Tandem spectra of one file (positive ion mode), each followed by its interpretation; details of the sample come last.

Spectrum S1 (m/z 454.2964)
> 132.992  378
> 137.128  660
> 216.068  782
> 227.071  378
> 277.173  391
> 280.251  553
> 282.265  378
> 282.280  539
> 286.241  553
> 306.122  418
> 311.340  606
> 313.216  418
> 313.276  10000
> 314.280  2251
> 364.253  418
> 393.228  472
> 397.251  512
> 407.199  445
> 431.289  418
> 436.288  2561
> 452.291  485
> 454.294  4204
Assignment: A weak lead: LPE 16:0, C21H44NO7P, [M+H]+. It comes off at 361 s.
Assigned peaks: m/z 282.280 C18H36NO+ loss of C3H9O6P | m/z 286.241 C16H32NO3+ loss of C5H13O4P | m/z 313.216 C14H34O5P+ loss of C7H11NO2 | m/z 313.276 C19H37O3+ loss of C2H8NO4P | m/z 364.253 C21H34NO4+ loss of H11O3P | m/z 436.288 C21H43NO6P+ loss of H2O | m/z 454.294 C21H45NO7P+ (precursor)

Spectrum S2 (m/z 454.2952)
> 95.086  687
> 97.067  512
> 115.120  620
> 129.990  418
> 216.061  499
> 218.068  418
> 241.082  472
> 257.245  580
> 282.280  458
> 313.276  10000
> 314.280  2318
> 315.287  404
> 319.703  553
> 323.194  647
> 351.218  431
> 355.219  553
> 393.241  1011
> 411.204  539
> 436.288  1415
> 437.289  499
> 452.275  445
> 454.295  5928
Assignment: A weak lead: LPE 16:0, C21H44NO7P, [M+H]+. It comes off at 362 s.
Assigned peaks: m/z 95.086 C7H11+ | m/z 97.067 C6H9O+ | m/z 282.280 C18H36NO+ loss of C3H9O6P | m/z 313.276 C19H37O3+ loss of C2H8NO4P | m/z 393.241 C19H38O6P+ loss of C2H7NO | m/z 436.288 C21H43NO6P+ loss of H2O | m/z 454.295 C21H45NO7P+ (precursor)

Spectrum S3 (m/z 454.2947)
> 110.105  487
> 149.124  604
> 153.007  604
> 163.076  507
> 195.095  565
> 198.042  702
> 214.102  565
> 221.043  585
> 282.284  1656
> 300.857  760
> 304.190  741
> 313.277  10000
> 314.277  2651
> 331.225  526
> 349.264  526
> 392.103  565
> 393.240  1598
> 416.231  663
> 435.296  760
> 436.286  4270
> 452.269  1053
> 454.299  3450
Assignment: A weak lead: LPE 16:0, C21H44NO7P, [M+H]+. It comes off at 363 s.
Assigned peaks: m/z 163.076 C10H11O2+ | m/z 313.277 C19H37O3+ loss of C2H8NO4P | m/z 393.240 C19H38O6P+ loss of C2H7NO | m/z 436.286 C21H43NO6P+ loss of H2O | m/z 454.299 C21H45NO7P+ (precursor)

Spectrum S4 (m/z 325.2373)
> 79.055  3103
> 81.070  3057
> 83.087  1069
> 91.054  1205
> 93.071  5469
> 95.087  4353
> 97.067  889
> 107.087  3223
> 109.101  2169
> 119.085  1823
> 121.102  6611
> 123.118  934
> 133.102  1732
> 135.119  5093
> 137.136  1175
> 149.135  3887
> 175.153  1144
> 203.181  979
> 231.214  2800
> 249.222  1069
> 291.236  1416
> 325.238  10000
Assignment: Ion formula probably C19H33O4+. It comes off at 365 s.
Assigned peaks: m/z 79.055 C6H7+ | m/z 81.070 C6H9+ | m/z 83.087 C6H11+ | m/z 91.054 C7H7+ | m/z 93.071 C7H9+ | m/z 95.087 C7H11+ | m/z 97.067 C6H9O+ | m/z 107.087 C8H11+ | m/z 109.101 C8H13+ | m/z 119.085 C9H11+ | m/z 121.102 C9H13+ | m/z 123.118 C9H15+ | m/z 133.102 C10H13+ loss of C9H20O4 | m/z 135.119 C10H15+ loss of C9H18O4 | m/z 149.135 C11H17+ loss of C8H16O4 | m/z 203.181 C15H23+ loss of C4H10O4 | m/z 231.214 C17H27+ loss of C2H6O4 | m/z 249.222 C17H29O+ loss of C2H4O3 | m/z 325.238 C19H33O4+ (precursor)

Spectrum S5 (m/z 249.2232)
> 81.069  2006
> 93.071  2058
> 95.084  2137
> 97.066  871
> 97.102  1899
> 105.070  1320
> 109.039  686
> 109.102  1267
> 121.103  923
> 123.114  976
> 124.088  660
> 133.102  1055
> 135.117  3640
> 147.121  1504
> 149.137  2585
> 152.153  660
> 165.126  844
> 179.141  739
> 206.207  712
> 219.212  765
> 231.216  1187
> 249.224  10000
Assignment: Ion formula probably C17H29O+. It comes off at 366 s.
Assigned peaks: m/z 81.069 C6H9+ loss of C11H20O | m/z 93.071 C7H9+ loss of C10H20O | m/z 97.066 C6H9O+ loss of C11H20 | m/z 97.102 C7H13+ loss of C10H16O | m/z 105.070 C8H9+ loss of C9H20O | m/z 109.102 C8H13+ loss of C9H16O | m/z 121.103 C9H13+ loss of C8H16O | m/z 133.102 C10H13+ loss of C7H16O | m/z 135.117 C10H15+ loss of C7H14O | m/z 219.212 C16H27+ loss of CH2O | m/z 249.224 C17H29O+ (precursor)

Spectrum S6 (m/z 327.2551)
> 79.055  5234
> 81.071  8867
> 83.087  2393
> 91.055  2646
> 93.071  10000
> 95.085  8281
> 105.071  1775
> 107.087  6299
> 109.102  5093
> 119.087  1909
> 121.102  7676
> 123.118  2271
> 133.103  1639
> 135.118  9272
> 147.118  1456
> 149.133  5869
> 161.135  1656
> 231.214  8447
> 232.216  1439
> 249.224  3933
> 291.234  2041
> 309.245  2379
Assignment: C19H35O4+; most likely C19H34O4 as [M+H]+. No structure assigned. It comes off at 366 s.
Assigned peaks: m/z 79.055 C6H7+ | m/z 81.071 C6H9+ | m/z 83.087 C6H11+ | m/z 91.055 C7H7+ | m/z 93.071 C7H9+ | m/z 95.085 C7H11+ | m/z 105.071 C8H9+ | m/z 107.087 C8H11+ | m/z 109.102 C8H13+ | m/z 119.087 C9H11+ | m/z 121.102 C9H13+ | m/z 123.118 C9H15+ | m/z 133.103 C10H13+ loss of C9H22O4 | m/z 135.118 C10H15+ loss of C9H20O4 | m/z 147.118 C11H15+ loss of C8H20O4 | m/z 149.133 C11H17+ loss of C8H18O4 | m/z 161.135 C12H17+ loss of C7H18O4 | m/z 231.214 C17H27+ loss of C2H8O4 | m/z 249.224 C17H29O+ loss of C2H6O3 | m/z 291.234 C19H31O2+ loss of 2 H2O | m/z 309.245 C19H33O3+ loss of H2O
Candidates for C19H34O4 [M+H]+, with the chance of each: 0.30 Avocadyne Acetate, C#CCCCCCCCCCCCC(O)CC(O)COC(C)=O | 0.05 1,2-dihydroxyheptadec-16-yn-4-yl acetate, C#CCCCCCCCCCCCC(CC(O)CO)OC(C)=O | 0.65 none of these

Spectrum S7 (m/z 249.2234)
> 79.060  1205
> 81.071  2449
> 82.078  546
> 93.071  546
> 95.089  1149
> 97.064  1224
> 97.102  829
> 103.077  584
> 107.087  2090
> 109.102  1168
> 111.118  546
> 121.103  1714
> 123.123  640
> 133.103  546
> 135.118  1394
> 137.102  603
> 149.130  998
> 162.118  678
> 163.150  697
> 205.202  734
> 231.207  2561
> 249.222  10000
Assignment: Ion formula probably C17H29O+. A better scan would help confirm this. It comes off at 367 s.
Assigned peaks: m/z 81.071 C6H9+ loss of C11H20O | m/z 93.071 C7H9+ loss of C10H20O | m/z 97.064 C6H9O+ loss of C11H20 | m/z 97.102 C7H13+ loss of C10H16O | m/z 107.087 C8H11+ loss of C9H18O | m/z 109.102 C8H13+ loss of C9H16O | m/z 111.118 C8H15+ loss of C9H14O | m/z 121.103 C9H13+ loss of C8H16O | m/z 133.103 C10H13+ loss of C7H16O | m/z 135.118 C10H15+ loss of C7H14O | m/z 163.150 C12H19+ loss of C5H10O | m/z 249.222 C17H29O+ (precursor)
Candidates for C17H28O [M+H]+, with the chance of each: 0.07 CC1=CCC(C2=CCCC(C(C)(C)O)C2)C1(C)C | 0.05 C=CC(O)C1C2CCC3C2C(C)(C)CCCC31C | 0.03 1-(2,2,8-trimethyl-5-tricyclo[6.2.2.01,6]dodecanyl)ethanone, CC(=O)C1CCC(C)(C)C23CCC(C)(CC2)CC13 | 0.85 none of these

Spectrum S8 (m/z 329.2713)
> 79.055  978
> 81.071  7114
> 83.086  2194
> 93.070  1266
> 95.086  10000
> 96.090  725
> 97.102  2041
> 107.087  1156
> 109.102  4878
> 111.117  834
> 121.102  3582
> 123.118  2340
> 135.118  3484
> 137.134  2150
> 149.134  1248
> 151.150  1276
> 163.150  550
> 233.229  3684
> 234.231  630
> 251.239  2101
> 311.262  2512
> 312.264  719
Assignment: C19H37O4+; most likely C19H36O4 as [M+H]+. No structure assigned. It comes off at 370 s.
Assigned peaks: m/z 79.055 C6H7+ | m/z 81.071 C6H9+ | m/z 83.086 C6H11+ | m/z 93.070 C7H9+ | m/z 95.086 C7H11+ | m/z 97.102 C7H13+ | m/z 107.087 C8H11+ | m/z 109.102 C8H13+ | m/z 111.117 C8H15+ | m/z 121.102 C9H13+ | m/z 123.118 C9H15+ | m/z 135.118 C10H15+ loss of C9H22O4 | m/z 137.134 C10H17+ loss of C9H20O4 | m/z 149.134 C11H17+ loss of C8H20O4 | m/z 151.150 C11H19+ loss of C8H18O4 | m/z 163.150 C12H19+ loss of C7H18O4 | m/z 233.229 C17H29+ loss of C2H8O4 | m/z 251.239 C17H31O+ loss of C2H6O3 | m/z 311.262 C19H35O3+ loss of H2O
Candidates for C19H36O4 [M+H]+, with the chance of each: 0.24 Avocadene 1-acetate, C=CCCCCCCCCCCCC(O)CC(O)COC(C)=O | 0.06 [(3R,5R)-1,3-dihydroxyheptadec-16-en-5-yl] acetate, C=CCCCCCCCCCCC(CC(O)CCO)OC(C)=O | 0.03 3,5-dihydroxyheptadec-16-enyl acetate, C=CCCCCCCCCCCC(O)CC(O)CCOC(C)=O | 0.67 none of these

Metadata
Organism: Homo sapiens
Instrument: impact
Time: day 0
Extract: ethanol-water (9:1)
Method: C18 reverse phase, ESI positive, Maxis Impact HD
Material: feces
Clinical group: healthy
Project: Malawi Legume Study
